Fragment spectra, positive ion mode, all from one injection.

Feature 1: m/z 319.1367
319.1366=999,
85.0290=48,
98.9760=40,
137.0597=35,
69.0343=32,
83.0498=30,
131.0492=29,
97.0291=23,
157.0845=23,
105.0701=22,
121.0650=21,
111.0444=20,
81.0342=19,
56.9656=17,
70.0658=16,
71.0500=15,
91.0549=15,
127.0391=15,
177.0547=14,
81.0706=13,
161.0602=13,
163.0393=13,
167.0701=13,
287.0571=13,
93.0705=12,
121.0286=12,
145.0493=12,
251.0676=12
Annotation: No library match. No formula scored well. Neutral losses: C6H10O5 to 157.0845. By mass alone: 127.0391 C6H7O3+, 121.0650 C8H9O+, 111.0444 C6H7O2+, 105.0701 C8H9+, 97.0291 C5H5O2+, 93.0705 C7H9+, 91.0549 C7H7+, 85.0290 C4H5O2+, 83.0498 C5H7O+, 81.0706 C6H9+, 81.0342 C5H5O+, 70.0658 C4H8N+. Often a marker: 91.0549 (benzyl or tropylium), 70.0658 (proline immonium); isomers are possible. Energy setting: 27.5.

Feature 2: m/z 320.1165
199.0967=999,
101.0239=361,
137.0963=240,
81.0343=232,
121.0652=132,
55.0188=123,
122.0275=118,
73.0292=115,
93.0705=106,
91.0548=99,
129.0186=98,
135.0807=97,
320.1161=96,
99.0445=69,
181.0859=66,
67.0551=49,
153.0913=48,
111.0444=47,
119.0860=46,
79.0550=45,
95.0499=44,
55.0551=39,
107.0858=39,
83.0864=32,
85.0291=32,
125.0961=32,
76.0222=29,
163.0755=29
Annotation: Ion C13H22NO6S+, likely [M+H]+ of C13H21NO6S; structure open. Confidence 0.77. Energy setting: 27.5.
Fragment ions: 55.0188 = C3H3O+; 67.0551 = C5H7+; 73.0292 = C3H5O2+; 79.0550 = C6H7+; 81.0343 = C5H5O+; 91.0548 = C7H7+; 93.0705 = C7H9+; 95.0499 = C6H7O+; 99.0445 = C5H7O2+; 101.0239 = C4H5O3+; 111.0444 = C6H7O2+; 119.0860 = C9H11+; 121.0652 = C8H9O+; 122.0275 = C3H8NO2S+; 129.0186 = C5H5O4+; 135.0807 = C9H11O+; 137.0963 = C9H13O+; 153.0913 = C9H13O2+; 181.0859 = C10H13O3+; 199.0967 = C10H15O4+; 320.1161 = C13H22NO6S+ precursor

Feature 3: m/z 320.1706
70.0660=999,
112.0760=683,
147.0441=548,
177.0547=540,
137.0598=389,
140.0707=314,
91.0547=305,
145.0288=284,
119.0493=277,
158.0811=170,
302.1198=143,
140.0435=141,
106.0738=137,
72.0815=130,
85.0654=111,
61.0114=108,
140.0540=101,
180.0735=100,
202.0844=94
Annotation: Tentative composition C14H26NO7+. Confidence 0.61. Energy setting: 27.5.
Fragment ions: 70.0660 = C4H8N+; 72.0815 = C4H10N+; 85.0654 = C5H9O+; 91.0547 = C7H7+; 112.0760 = C6H10NO+; 119.0493 = C8H7O+; 137.0598 = C8H9O2+; 140.0707 = C7H10NO2+; 145.0288 = C9H5O2+; 147.0441 = C9H7O2+; 158.0811 = C7H12NO3+

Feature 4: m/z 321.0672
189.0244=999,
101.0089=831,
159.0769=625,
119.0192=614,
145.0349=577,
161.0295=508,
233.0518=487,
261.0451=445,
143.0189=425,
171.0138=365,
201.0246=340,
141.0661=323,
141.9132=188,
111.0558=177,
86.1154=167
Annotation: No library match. No formula scored well. Neutral losses: C5H8O4 to 189.0244, C6H8O6 to 145.0349. By mass alone: 141.0661 C6H9N2O2+, 111.0558 C5H7N2O+. Energy setting: 27.5.

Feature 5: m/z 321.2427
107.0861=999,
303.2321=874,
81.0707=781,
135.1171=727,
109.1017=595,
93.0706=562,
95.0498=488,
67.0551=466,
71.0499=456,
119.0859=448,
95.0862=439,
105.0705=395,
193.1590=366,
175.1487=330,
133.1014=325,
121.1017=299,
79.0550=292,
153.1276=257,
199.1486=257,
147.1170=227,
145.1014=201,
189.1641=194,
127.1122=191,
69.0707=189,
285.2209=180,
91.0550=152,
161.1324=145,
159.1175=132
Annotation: Ion C20H33O3+, likely [M+H]+ of C20H32O3; structure open. Confidence 0.77. Energy setting: 27.5.
Fragment ions: 67.0551 = C5H7+; 69.0707 = C5H9+; 71.0499 = C4H7O+; 79.0550 = C6H7+; 81.0707 = C6H9+; 91.0550 = C7H7+; 93.0706 = C7H9+; 95.0498 = C6H7O+; 95.0862 = C7H11+; 105.0705 = C8H9+; 107.0861 = C8H11+; 109.1017 = C8H13+; 119.0859 = C9H11+; 121.1017 = C9H13+; 127.1122 = C8H15O+; 133.1014 = C10H13+; 135.1171 = C10H15+; 145.1014 = C11H13+; 147.1170 = C11H15+; 153.1276 = C10H17O+; 159.1175 = C12H15+; 161.1324 = C12H17+; 175.1487 = C13H19+; 189.1641 = C14H21+; 193.1590 = C13H21O+; 303.2321 = C20H31O2+ (loss of H2O)

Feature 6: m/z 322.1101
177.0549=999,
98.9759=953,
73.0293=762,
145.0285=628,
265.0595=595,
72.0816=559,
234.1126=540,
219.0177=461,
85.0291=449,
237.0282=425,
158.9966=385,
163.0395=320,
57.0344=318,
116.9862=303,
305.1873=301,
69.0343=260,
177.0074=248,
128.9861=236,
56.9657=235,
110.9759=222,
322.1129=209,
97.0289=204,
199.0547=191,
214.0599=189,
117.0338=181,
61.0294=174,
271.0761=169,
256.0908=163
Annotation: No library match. No formula scored well. By mass alone: 97.0289 C5H5O2+, 85.0291 C4H5O2+. Energy setting: 27.5.

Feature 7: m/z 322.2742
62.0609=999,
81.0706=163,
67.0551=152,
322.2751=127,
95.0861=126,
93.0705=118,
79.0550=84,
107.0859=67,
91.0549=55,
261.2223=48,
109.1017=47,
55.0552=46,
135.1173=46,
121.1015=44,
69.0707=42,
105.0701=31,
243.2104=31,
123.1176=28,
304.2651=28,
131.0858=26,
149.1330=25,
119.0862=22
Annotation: Tentatively the lipid NAE 18:3 (C20H35NO2, [M+H]+). Confidence 0.98. Energy setting: 27.5.
Fragment ions: 55.0552 = C4H7+; 62.0609 = C2H8NO+; 67.0551 = C5H7+; 69.0707 = C5H9+; 79.0550 = C6H7+; 81.0706 = C6H9+; 91.0549 = C7H7+; 93.0705 = C7H9+; 95.0861 = C7H11+; 107.0859 = C8H11+; 109.1017 = C8H13+; 121.1015 = C9H13+; 135.1173 = C10H15+; 261.2223 = C18H29O+ (loss of C2H7NO); 322.2751 = C20H36NO2+ precursor

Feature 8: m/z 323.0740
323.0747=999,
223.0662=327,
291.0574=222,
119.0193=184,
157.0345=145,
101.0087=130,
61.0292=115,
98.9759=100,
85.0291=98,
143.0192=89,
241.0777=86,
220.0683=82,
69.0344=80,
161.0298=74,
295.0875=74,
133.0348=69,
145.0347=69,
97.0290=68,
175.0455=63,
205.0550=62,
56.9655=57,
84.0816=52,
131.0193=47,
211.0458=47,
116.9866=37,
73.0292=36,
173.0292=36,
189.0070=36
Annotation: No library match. No formula scored well. By mass alone: 97.0290 C5H5O2+, 85.0291 C4H5O2+. Energy setting: 27.5.

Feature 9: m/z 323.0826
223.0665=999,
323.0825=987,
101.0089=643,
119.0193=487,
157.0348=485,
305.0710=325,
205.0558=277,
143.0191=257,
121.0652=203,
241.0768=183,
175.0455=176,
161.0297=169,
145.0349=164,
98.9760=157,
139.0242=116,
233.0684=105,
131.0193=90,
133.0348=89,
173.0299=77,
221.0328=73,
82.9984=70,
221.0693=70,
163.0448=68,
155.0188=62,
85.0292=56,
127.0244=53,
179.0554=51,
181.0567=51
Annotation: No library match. No formula scored well. Neutral losses: C6H10O5 to 161.0297, C6H12O6 to 143.0191. By mass alone: 121.0652 C8H9O+, 85.0292 C4H5O2+. Energy setting: 27.5.

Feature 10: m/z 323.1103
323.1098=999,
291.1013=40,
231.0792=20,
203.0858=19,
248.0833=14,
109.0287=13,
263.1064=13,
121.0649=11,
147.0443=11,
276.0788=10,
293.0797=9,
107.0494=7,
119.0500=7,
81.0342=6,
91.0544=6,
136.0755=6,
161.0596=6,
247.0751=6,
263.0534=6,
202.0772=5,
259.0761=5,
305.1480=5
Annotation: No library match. No formula scored well. By mass alone: 121.0649 C8H9O+, 109.0287 C6H5O2+, 107.0494 C7H7O+, 91.0544 C7H7+, 81.0342 C5H5O+. Often a marker: 91.0544 (benzyl or tropylium); isomers are possible. Energy setting: 27.5.

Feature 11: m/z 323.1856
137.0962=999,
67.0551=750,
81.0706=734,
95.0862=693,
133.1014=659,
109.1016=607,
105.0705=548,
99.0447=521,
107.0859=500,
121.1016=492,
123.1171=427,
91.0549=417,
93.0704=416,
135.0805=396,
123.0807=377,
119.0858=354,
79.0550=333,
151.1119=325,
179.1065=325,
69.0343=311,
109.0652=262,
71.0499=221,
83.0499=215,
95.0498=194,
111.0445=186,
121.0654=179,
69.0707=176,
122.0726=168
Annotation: Ion C18H27O5+, likely [M+H]+ of C18H26O5; structure open. Confidence 0.72. Energy setting: 27.5.
Fragment ions: 67.0551 = C5H7+; 69.0343 = C4H5O+; 69.0707 = C5H9+; 71.0499 = C4H7O+; 79.0550 = C6H7+; 81.0706 = C6H9+; 83.0499 = C5H7O+; 91.0549 = C7H7+; 93.0704 = C7H9+; 95.0498 = C6H7O+; 95.0862 = C7H11+; 99.0447 = C5H7O2+; 105.0705 = C8H9+; 107.0859 = C8H11+; 109.0652 = C7H9O+; 109.1016 = C8H13+; 111.0445 = C6H7O2+; 119.0858 = C9H11+; 121.0654 = C8H9O+; 121.1016 = C9H13+; 122.0726 = C8H10O+•; 123.0807 = C8H11O+; 123.1171 = C9H15+; 133.1014 = C10H13+; 135.0805 = C9H11O+; 137.0962 = C9H13O+; 151.1119 = C10H15O+; 179.1065 = C11H15O2+

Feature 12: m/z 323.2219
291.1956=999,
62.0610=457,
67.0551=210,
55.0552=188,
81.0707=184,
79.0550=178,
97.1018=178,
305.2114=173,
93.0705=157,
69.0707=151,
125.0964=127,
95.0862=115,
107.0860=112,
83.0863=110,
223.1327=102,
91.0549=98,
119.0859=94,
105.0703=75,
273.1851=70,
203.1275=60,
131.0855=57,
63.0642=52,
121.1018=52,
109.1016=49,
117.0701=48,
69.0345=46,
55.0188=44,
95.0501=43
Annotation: Tentatively the lipid FA 18:4;O2 methyl ester (C19H30O4, [M+H]+). Confidence 0.68. Energy setting: 27.5.
Fragment ions: 55.0188 = C3H3O+; 55.0552 = C4H7+; 67.0551 = C5H7+; 69.0345 = C4H5O+; 69.0707 = C5H9+; 79.0550 = C6H7+; 81.0707 = C6H9+; 83.0863 = C6H11+; 91.0549 = C7H7+; 93.0705 = C7H9+; 95.0501 = C6H7O+; 95.0862 = C7H11+; 97.1018 = C7H13+; 105.0703 = C8H9+; 107.0860 = C8H11+; 109.1016 = C8H13+; 117.0701 = C9H9+; 119.0859 = C9H11+; 121.1018 = C9H13+; 125.0964 = C8H13O+; 131.0855 = C10H11+; 203.1275 = C10H19O4+; 223.1327 = C13H19O3+; 273.1851 = C18H25O2+ (loss of CH6O2); 291.1956 = C18H27O3+ (loss of CH4O); 305.2114 = C19H29O3+ (loss of H2O)

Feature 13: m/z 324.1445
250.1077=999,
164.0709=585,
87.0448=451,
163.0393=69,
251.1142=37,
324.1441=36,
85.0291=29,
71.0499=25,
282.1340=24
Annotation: Tentative composition C16H22NO6+. Confidence 0.82. Energy setting: 27.5.
Fragment ions: 87.0448 = C4H7O2+; 163.0393 = C9H7O3+; 164.0709 = C9H10NO2+; 250.1077 = C13H16NO4+ (loss of C3H6O2); 324.1441 = C16H22NO6+ precursor

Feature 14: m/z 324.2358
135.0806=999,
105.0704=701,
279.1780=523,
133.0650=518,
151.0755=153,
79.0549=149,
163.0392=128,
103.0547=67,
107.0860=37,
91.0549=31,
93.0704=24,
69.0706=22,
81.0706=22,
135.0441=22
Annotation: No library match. Ranked ion formulas (unconfirmed): C19H34NOS+ 0.51. Top candidate: [M+H]+ of C19H33NOS. If C19H34NOS+: fragments: 279.1780 C17H27OS+, 135.0806 C9H11O+, 133.0650 C9H9O+, 105.0704 C8H9+, 103.0547 C8H7+, 79.0549 C6H7+. Neutral losses: C2H7N to 279.1780. Energy setting: 27.5.

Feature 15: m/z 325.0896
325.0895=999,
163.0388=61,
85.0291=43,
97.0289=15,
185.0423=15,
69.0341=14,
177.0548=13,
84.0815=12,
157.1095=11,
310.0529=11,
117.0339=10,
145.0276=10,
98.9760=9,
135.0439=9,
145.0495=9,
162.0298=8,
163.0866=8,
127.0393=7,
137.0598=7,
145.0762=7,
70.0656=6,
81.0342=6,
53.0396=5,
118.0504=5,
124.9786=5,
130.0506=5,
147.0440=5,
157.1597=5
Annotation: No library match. No formula scored well. Neutral losses: C6H12O6 to 145.0276. By mass alone: 163.0866 C9H11N2O+, 162.0298 C7H4N3O2+, 145.0762 C9H9N2+, 130.0506 C5H8NO3+, 127.0393 C6H7O3+, 118.0504 C4H8NO3+, 97.0289 C5H5O2+, 85.0291 C4H5O2+, 84.0815 C5H10N+, 81.0342 C5H5O+, 70.0656 C4H8N+, 69.0341 C4H5O+. Often a marker: 84.0815 (lysine or pipecolate immonium); isomers are possible. Energy setting: 27.5.

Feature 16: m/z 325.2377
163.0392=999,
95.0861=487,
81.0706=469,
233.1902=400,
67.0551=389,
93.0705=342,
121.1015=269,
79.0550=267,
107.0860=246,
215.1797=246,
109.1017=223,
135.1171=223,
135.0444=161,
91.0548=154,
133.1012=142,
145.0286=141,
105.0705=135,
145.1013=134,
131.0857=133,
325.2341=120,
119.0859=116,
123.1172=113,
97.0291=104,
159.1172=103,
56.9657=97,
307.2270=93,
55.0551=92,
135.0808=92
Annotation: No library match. No formula scored well. By mass alone: 135.1171 C10H15+, 135.0808 C9H11O+, 133.1012 C10H13+, 123.1172 C9H15+, 121.1015 C9H13+, 119.0859 C9H11+, 109.1017 C8H13+, 107.0860 C8H11+, 105.0705 C8H9+, 97.0291 C5H5O2+, 95.0861 C7H11+, 93.0705 C7H9+, 91.0548 C7H7+, 81.0706 C6H9+. Often a marker: 91.0548 (benzyl or tropylium); isomers are possible. Energy setting: 27.5.

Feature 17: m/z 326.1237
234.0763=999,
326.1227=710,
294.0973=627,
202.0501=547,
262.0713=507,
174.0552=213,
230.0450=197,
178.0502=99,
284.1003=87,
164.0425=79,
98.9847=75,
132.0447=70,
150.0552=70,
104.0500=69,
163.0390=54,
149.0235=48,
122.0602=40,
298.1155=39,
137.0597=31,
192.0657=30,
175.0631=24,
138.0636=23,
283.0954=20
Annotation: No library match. Ranked ion formulas (unconfirmed): C15H20NO7+ 0.58. If C15H20NO7+: fragment formulas: 294.0973 C14H16NO6+, 262.0713 C13H12NO5+, 234.0763 C12H12NO4+, 230.0450 C12H8NO4+, 178.0502 C9H8NO3+, 174.0552 C10H8NO2+, 163.0390 C9H7O3+, 150.0552 C8H8NO2+, 149.0235 C8H5O3+. Neutral losses: CH4O to 294.0973. Energy setting: 27.5.

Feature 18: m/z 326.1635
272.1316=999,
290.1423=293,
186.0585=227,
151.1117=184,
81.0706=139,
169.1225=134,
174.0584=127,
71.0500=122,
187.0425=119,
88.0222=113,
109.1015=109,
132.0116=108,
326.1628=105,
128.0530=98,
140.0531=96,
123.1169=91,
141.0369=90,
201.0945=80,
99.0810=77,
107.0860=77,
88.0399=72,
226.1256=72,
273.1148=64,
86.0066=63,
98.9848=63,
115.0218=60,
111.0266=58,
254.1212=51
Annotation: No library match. Ranked ion formulas (unconfirmed): C13H28NO6S+ 0.52. Top candidate: [M+H]+ of C13H27NO6S. If C13H28NO6S+: peaks explained: 290.1423 C13H24NO4S+, 272.1316 C13H22NO3S+, 254.1212 C13H20NO2S+, 226.1256 C12H20NOS+, 201.0945 C10H17O2S+, 174.0584 C7H12NO2S+, 169.1225 C10H17O2+, 151.1117 C10H15O+, 141.0369 C7H9OS+, 140.0531 C7H10NS+, 132.0116 C4H6NO2S+, 128.0530 C6H10NS+, 123.1169 C9H15+, 115.0218 C5H7OS+, 111.0266 C6H7S+, 109.1015 C8H13+, 107.0860 C8H11+, 99.0810 C6H11O+, 88.0399 C3H6NO2+, 88.0222 C3H6NS+, 86.0066 C3H4NS+, 81.0706 C6H9+, 71.0500 C4H7O+. Neutral losses: 2 H2O to 290.1423, 3 H2O to 272.1316. Energy setting: 27.5.

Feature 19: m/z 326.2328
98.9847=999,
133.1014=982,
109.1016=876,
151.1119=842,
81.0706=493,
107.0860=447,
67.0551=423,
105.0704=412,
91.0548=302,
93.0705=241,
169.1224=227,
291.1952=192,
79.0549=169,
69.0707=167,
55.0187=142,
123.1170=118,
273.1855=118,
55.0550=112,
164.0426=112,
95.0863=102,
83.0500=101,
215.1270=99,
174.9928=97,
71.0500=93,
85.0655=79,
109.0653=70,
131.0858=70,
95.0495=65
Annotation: Ion C18H32NO4+, likely [M+NH4]+ of C18H28O4; structure open. Confidence 0.94. Energy setting: 27.5.
Fragment ions: 55.0187 = C3H3O+; 55.0550 = C4H7+; 67.0551 = C5H7+; 69.0707 = C5H9+; 71.0500 = C4H7O+; 79.0549 = C6H7+; 81.0706 = C6H9+; 83.0500 = C5H7O+; 85.0655 = C5H9O+; 91.0548 = C7H7+; 93.0705 = C7H9+; 95.0495 = C6H7O+; 95.0863 = C7H11+; 105.0704 = C8H9+; 107.0860 = C8H11+; 109.0653 = C7H9O+; 109.1016 = C8H13+; 123.1170 = C9H15+; 131.0858 = C10H11+; 133.1014 = C10H13+; 151.1119 = C10H15O+; 169.1224 = C10H17O2+; 273.1855 = C18H25O2+ (loss of 2 H2O + NH3)

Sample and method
Organism listed for the study: Osmanthus fragrans
Mass spectrometer: Q Exactive
Dataset: Reference metabolome of Osmanthus fragrans, several tissues, redundant spectra removed
